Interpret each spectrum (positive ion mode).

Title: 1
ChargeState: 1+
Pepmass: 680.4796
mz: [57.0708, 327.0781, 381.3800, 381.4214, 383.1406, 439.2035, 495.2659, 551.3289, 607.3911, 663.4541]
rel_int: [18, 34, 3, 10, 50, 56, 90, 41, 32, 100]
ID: Losses from the precursor: NH3 to 663.4541. Likely Tris(2,4-di-tert-butylphenyl)phosphate, CC(C)(C)c1ccc(OP(=O)(Oc2ccc(C(C)(C)C)cc2C(C)(C)C)Oc2ccc(C(C)(C)C)cc2C(C)(C)C)c(C(C)(C)C)c1 (C42H63O4P, [M+NH4]+). Confidence 0.83. Observed at 487 s.
Structure candidates for C42H63O4P [M+NH4]+, most likely first: Tris(2,4-di-tert-butylphenyl)phosphate, CC(C)(C)c1ccc(OP(=O)(Oc2ccc(C(C)(C)C)cc2C(C)(C)C)Oc2ccc(C(C)(C)C)cc2C(C)(C)C)c(C(C)(C)C)c1: 0.83 | something else: 0.17

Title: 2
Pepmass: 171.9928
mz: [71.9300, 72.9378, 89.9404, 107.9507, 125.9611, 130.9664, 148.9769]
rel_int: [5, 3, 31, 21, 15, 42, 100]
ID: Likely inorganic or metal-containing ion. Confidence 0.80. Observed at 508 s.

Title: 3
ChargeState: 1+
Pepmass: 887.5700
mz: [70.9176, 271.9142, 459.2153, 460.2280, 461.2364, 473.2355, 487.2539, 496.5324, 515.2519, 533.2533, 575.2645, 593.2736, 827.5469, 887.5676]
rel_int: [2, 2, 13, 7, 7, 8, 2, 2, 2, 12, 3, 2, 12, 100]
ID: Ion formula probably C55H75N4O6+. Confidence 0.58. Observed at 436 s.

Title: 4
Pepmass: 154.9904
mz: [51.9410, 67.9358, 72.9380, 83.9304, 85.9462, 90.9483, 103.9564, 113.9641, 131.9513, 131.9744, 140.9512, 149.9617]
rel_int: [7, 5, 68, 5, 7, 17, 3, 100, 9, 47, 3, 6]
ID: Likely inorganic or metal-containing ion. Confidence 0.80. Observed at 509 s.

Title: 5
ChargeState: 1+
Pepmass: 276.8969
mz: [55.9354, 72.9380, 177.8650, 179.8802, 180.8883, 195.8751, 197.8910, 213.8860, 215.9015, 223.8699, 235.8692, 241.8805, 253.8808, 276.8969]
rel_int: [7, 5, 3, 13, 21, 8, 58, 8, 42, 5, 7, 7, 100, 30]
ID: Likely inorganic or metal-containing ion. Confidence 0.80. Observed at 509 s.

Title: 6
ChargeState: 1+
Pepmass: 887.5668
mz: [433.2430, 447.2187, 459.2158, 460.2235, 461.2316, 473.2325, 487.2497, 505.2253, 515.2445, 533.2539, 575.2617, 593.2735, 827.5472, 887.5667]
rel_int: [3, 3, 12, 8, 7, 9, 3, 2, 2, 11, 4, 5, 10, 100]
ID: Losses from the precursor: C2H4O2 to 827.5472. Ion formula probably C55H75N4O6+. Class: Tetrapyrroles and derivatives. Confidence 0.58. Observed at 429 s.

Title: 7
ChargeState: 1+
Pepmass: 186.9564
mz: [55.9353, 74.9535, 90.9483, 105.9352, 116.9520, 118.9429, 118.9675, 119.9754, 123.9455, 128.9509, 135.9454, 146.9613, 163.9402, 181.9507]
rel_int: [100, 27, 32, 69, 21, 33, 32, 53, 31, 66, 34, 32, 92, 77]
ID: Likely inorganic or metal-containing ion. Confidence 0.80. Observed at 509 s.

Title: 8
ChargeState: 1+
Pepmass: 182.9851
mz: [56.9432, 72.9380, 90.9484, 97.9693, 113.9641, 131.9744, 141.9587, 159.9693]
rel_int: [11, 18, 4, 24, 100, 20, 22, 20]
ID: Likely inorganic or metal-containing ion. Confidence 0.80. Observed at 508 s.

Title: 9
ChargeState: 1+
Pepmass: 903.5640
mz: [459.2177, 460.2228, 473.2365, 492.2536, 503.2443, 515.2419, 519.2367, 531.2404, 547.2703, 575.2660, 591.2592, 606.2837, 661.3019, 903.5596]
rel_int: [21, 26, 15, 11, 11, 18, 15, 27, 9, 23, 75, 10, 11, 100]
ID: Ion formula probably C55H75N4O7+. Confidence 0.81. Observed at 438 s.

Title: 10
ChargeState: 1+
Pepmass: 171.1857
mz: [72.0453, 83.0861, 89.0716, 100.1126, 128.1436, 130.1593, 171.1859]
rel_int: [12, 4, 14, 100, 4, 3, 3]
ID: C10H23N2+; most likely C10H22N2 as [M+H]+. No structure assigned. Confidence 0.89. Observed at 432 s.

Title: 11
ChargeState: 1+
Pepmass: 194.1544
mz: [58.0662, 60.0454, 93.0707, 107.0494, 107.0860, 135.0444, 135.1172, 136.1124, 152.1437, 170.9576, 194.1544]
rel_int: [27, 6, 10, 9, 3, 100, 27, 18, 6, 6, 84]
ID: C12H20NO+; most likely C12H19NO as [M+H]+. No structure assigned. Observed at 504 s.

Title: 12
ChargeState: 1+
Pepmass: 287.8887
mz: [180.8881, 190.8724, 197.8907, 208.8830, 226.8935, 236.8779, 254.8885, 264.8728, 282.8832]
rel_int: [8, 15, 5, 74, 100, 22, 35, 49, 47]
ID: Likely inorganic or metal-containing ion. Confidence 0.80. Observed at 509 s.

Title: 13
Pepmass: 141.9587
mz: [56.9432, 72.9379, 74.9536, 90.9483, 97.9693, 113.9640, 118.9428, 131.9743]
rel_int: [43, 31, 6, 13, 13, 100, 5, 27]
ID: Likely inorganic or metal-containing ion. Confidence 0.80. Observed at 509 s.

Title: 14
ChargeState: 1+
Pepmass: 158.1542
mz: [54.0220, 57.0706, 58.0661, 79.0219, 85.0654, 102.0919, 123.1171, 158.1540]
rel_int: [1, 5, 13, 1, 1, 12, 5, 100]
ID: Losses from the precursor: H2O + NH3 to 123.1171, C4H8 to 102.0919. Likely 2,2,6,6-Tetramethyl-4-piperidinol, CC1(C)CC(O)CC(C)(C)N1 (C9H19NO, [M+H]+). Confidence 0.76. Observed at 428 s.
Structure candidates for C9H19NO [M+H]+, most likely first: 2,2,6,6-Tetramethyl-4-piperidinol, CC1(C)CC(O)CC(C)(C)N1: 0.76 | something else: 0.24

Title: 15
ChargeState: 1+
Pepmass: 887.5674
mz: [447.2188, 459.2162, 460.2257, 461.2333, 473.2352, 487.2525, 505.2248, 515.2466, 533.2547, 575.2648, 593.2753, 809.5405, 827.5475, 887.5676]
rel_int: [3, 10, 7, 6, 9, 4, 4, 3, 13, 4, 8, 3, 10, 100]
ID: Losses from the precursor: C2H4O2 to 827.5475. Ion formula probably C55H75N4O6+. Class: Tetrapyrroles and derivatives. Confidence 0.58. Observed at 432 s.

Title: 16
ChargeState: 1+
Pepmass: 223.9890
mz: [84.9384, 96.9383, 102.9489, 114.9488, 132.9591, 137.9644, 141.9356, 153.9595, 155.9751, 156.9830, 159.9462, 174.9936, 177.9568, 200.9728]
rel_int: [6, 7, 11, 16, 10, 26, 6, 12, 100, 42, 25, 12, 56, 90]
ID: Likely inorganic or metal-containing ion. Confidence 0.80. Observed at 505 s.

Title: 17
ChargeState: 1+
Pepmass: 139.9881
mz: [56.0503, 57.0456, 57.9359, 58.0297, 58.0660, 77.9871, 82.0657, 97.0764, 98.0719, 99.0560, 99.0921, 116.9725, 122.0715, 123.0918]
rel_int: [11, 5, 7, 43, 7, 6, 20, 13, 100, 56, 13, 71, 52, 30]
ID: Likely inorganic or metal-containing ion. This scan alone may not settle the call. Confidence 0.73. Observed at 489 s.

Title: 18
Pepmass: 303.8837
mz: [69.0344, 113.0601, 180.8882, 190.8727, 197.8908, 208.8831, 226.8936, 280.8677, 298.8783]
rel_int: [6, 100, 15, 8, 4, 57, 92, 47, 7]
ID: Likely inorganic or metal-containing ion. Confidence 0.80. Observed at 509 s.

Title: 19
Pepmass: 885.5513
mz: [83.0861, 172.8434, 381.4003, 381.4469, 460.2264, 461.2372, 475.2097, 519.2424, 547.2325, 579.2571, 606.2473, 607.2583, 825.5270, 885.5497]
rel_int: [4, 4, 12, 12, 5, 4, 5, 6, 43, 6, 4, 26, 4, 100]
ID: Tentatively Pheophytin-b, C=Cc1c(C)c2cc3nc(c4c5[nH]c(cc6nc(cc1[nH]2)C(C=O)=C6CC)c(C)c5C(=O)C4C(=O)OC)C(CCC(=O)OCC=C(C)CCCC(C)CCCC(C)CCCC(C)C)C3C or a related isomer (C55H72N4O6, [M+H]+). Confidence 0.61. Observed at 445 s.
Structure candidates for C55H72N4O6 [M+H]+, most likely first: Pheophytin-b, C=Cc1c(C)c2cc3nc(c4c5[nH]c(cc6nc(cc1[nH]2)C(C=O)=C6CC)c(C)c5C(=O)C4C(=O)OC)C(CCC(=O)OCC=C(C)CCCC(C)CCCC(C)CCCC(C)C)C3C: 0.61 | something else: 0.39

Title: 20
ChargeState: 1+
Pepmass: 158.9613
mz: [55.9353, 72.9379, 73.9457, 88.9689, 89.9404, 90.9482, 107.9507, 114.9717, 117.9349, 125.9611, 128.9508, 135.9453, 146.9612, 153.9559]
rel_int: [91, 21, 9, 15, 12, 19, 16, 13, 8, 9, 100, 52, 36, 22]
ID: Likely inorganic or metal-containing ion. Confidence 0.80. Observed at 510 s.

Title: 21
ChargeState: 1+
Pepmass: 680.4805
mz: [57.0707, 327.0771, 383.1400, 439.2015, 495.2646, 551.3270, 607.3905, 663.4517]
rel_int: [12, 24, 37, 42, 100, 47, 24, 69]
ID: Likely Tris(2,4-di-tert-butylphenyl)phosphate, CC(C)(C)c1ccc(OP(=O)(Oc2ccc(C(C)(C)C)cc2C(C)(C)C)Oc2ccc(C(C)(C)C)cc2C(C)(C)C)c(C(C)(C)C)c1 (C42H63O4P, [M+NH4]+). Confidence 0.84. Observed at 482 s.
Structure candidates for C42H63O4P [M+NH4]+, most likely first: Tris(2,4-di-tert-butylphenyl)phosphate, CC(C)(C)c1ccc(OP(=O)(Oc2ccc(C(C)(C)C)cc2C(C)(C)C)Oc2ccc(C(C)(C)C)cc2C(C)(C)C)c(C(C)(C)C)c1: 0.84 | something else: 0.16

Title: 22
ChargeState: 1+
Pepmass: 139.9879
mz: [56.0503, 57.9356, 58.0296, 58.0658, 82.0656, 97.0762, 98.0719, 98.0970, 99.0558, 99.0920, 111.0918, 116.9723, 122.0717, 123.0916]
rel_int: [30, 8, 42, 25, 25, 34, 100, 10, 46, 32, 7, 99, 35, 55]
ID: Likely inorganic or metal-containing ion. This scan alone may not settle the call. Confidence 0.78. Observed at 498 s.

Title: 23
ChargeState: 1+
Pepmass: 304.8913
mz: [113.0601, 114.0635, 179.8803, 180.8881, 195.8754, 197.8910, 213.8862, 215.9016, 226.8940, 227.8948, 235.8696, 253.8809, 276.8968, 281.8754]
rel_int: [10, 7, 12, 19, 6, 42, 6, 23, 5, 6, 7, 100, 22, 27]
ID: Likely inorganic or metal-containing ion. Confidence 0.80. Observed at 508 s.

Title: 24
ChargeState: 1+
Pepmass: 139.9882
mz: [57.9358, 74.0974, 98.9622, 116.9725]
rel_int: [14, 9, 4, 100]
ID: Likely inorganic or metal-containing ion. This scan alone may not settle the call. Confidence 0.69. Observed at 504 s.

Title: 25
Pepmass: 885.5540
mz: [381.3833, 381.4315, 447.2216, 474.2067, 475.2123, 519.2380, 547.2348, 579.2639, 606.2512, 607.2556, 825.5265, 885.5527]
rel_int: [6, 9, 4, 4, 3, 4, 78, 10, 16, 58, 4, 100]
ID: Tentatively Pheophytin-b, C=Cc1c(C)c2cc3nc(c4c5[nH]c(cc6nc(cc1[nH]2)C(C=O)=C6CC)c(C)c5C(=O)C4C(=O)OC)C(CCC(=O)OCC=C(C)CCCC(C)CCCC(C)CCCC(C)C)C3C or a related isomer (C55H72N4O6, [M+H]+). Confidence 0.65. Observed at 450 s.
Structure candidates for C55H72N4O6 [M+H]+, most likely first: Pheophytin-b, C=Cc1c(C)c2cc3nc(c4c5[nH]c(cc6nc(cc1[nH]2)C(C=O)=C6CC)c(C)c5C(=O)C4C(=O)OC)C(CCC(=O)OCC=C(C)CCCC(C)CCCC(C)CCCC(C)C)C3C: 0.65 | something else: 0.35

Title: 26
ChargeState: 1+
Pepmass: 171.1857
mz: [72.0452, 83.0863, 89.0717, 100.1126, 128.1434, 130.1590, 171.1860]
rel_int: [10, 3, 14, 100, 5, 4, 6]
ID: C10H23N2+; most likely C10H22N2 as [M+H]+. No structure assigned. Confidence 0.89. Observed at 429 s.

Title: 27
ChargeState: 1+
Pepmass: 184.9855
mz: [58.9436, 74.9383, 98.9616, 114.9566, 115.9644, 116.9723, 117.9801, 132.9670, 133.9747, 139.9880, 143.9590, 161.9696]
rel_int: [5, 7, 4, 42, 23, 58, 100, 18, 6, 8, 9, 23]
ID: Likely inorganic or metal-containing ion. Confidence 0.80. Observed at 507 s.

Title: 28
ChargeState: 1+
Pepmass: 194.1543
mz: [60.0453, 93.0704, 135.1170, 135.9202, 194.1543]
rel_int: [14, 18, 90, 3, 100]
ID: C12H20NO+; most likely C12H19NO as [M+H]+. No structure assigned. Confidence 0.89. Observed at 489 s.
Structure candidates for C12H19NO [M+H]+, most likely first: N-(1-adamantyl)acetamide, CC(=O)NC12CC3CC(CC(C3)C1)C2: 0.34 | Bipolamide B, CCC(C)C=C(C)C=CC=CC(N)=O: 0.06 | N-[(1R,2R,6R,7R,8R)-8-tricyclo[5.2.1.02,6]decanyl]acetamide, CC(=O)NC1CC2CC1C1CCCC21: 0.05 | something else: 0.55

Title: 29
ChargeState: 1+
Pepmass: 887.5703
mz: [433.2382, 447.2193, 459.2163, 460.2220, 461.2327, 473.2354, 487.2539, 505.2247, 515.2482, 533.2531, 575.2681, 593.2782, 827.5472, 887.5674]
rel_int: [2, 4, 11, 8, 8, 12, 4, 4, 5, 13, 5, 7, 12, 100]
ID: Ion formula probably C55H75N4O6+. Class: Tetrapyrroles and derivatives. Confidence 0.58. Observed at 434 s.

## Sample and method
Source: Limonia acidissima
Acquired on: Q Exactive
Sample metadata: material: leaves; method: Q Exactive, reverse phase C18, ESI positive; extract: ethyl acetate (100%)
Project: sdiv ecometabolomics toydataset
Tags: ecometabolomics
Accession: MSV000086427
